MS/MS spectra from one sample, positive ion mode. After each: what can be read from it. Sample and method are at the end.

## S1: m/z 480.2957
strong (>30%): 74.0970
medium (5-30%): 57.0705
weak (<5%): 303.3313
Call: Ion formula probably C26H42NO7+. This ion alone may not settle the call. (p = 0.72). Eluted at 450 s.

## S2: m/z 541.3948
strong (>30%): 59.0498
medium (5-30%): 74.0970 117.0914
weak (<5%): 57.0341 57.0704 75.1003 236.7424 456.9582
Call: Likely PPG (9), CC(O)COC(C)COC(C)COC(C)COC(C)COC(C)COC(C)COC(C)COC(C)CO (C27H56O10, [M+H]+). Class: Organooxygen compounds. (p = 0.72). Eluted at 455 s.
Structure candidates for C27H56O10 [M+H]+, most likely first: PPG (9), CC(O)COC(C)COC(C)COC(C)COC(C)COC(C)COC(C)COC(C)COC(C)CO 0.72; other 0.28

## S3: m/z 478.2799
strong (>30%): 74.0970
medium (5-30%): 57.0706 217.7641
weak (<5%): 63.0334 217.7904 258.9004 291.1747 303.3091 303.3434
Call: Ranked ion formulas (unconfirmed): C26H40NO7+ (score 0.14, explains 37%). By mass alone: 74.0970 C4H12N+. Eluted at 465 s.

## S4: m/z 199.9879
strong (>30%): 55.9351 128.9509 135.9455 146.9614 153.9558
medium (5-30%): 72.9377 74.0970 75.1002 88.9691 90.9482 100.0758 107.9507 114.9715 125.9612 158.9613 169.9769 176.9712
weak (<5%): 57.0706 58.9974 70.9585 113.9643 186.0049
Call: Reads as inorganic or metal-containing ion. (p = 0.80). Eluted at 445 s.

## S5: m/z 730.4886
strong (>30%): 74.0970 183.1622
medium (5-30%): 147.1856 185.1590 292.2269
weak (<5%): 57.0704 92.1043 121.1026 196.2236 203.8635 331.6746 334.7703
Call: Ranked ion formulas (unconfirmed): C42H68NO9+ (score 0.42, explains 48%). By mass alone: 74.0970 C4H12N+. Eluted at 467 s.

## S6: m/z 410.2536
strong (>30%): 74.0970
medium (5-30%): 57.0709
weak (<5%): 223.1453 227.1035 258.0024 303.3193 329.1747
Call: Ion formula C22H36NO6+; adduct and structure open. This scan alone may not settle the call. (p = 0.94). Eluted at 448 s.

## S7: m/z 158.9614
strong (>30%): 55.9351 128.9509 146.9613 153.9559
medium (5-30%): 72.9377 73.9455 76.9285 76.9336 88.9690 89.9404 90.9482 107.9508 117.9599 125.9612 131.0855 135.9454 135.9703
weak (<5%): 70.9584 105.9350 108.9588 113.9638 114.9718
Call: Reads as inorganic or metal-containing ion. (p = 0.80). Eluted at 473 s.

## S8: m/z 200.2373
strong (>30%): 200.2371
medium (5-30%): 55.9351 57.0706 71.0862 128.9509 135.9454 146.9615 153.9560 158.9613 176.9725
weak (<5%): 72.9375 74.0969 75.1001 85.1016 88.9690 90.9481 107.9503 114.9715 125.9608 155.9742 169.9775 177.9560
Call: Main product ions: 85.1016 C6H13+, 74.0969 C4H12N+, 71.0862 C5H11+, 57.0706 C4H9+. Ion formula C13H30N+; adduct and structure open. Eluted at 462 s.

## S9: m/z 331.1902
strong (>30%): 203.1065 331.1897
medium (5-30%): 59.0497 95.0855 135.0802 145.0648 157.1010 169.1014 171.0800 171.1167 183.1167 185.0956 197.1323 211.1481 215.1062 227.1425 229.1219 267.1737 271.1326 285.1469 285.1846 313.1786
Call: Fragment formulas: 203.1065 C13H15O2+, 197.1323 C15H17+, 183.1167 C14H15+, 157.1010 C12H13+. Likely 15-Hydroxy-7-oxodehydroabietic acid, CC(C)(O)c1ccc2c(c1)C(=O)CC1C(C)(C(=O)O)CCCC21C (C20H26O4, [M+H]+). (p = 0.75). Eluted at 445 s.
Structure candidates for C20H26O4 [M+H]+, most likely first: 15-Hydroxy-7-oxodehydroabietic acid, CC(C)(O)c1ccc2c(c1)C(=O)CC1C(C)(C(=O)O)CCCC21C 0.75; other 0.25

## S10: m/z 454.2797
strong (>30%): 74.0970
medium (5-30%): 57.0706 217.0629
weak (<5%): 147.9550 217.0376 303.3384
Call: Ion formula probably C24H40NO7+. This ion alone may not settle the call. (p = 0.68). Eluted at 457 s.

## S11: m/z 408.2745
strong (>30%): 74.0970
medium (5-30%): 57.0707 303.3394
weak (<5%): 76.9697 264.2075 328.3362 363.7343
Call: Ion formula probably C23H38NO5+. This scan alone may not settle the call. (p = 0.83). Eluted at 474 s.
Structure candidates for C23H34O5 [M+NH4]+, most likely first: Mevastatin, CCC(C)C(=O)OC1CCC=C2C=CC(C)C(CCC3CC(O)CC(=O)O3)C21 0.13; other 0.87

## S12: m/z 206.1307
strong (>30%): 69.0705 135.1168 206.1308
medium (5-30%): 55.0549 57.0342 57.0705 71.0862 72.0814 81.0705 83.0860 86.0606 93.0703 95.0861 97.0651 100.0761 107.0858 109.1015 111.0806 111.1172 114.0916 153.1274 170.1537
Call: Mass differences fit HCl to 170.1537. By mass alone: 153.1274 C10H17O+, 135.1168 C10H15+, 69.0705 C5H9+. Eluted at 473 s.

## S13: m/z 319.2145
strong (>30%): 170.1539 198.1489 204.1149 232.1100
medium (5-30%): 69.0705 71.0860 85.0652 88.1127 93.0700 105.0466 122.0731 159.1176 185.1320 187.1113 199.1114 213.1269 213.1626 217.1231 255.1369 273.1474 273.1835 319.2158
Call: By mass alone: 170.1539 C10H20NO+, 88.1127 C5H14N+, 69.0705 C5H9+. Eluted at 448 s.

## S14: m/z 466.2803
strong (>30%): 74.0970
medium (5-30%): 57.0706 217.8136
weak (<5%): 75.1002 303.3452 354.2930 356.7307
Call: Ion formula probably C25H40NO7+. This ion alone may not settle the call. (p = 0.68). Eluted at 465 s.

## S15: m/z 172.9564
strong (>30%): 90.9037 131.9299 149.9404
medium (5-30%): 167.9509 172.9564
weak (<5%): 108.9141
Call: Reads as inorganic or metal-containing ion. (p = 0.80). Eluted at 466 s.

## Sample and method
Source given for the study: environmental samples
Instrument: Q Exactive
Method: LC-MS/MS positive mode, Q Exactive
Setting: shipboard incubation experiment
Material: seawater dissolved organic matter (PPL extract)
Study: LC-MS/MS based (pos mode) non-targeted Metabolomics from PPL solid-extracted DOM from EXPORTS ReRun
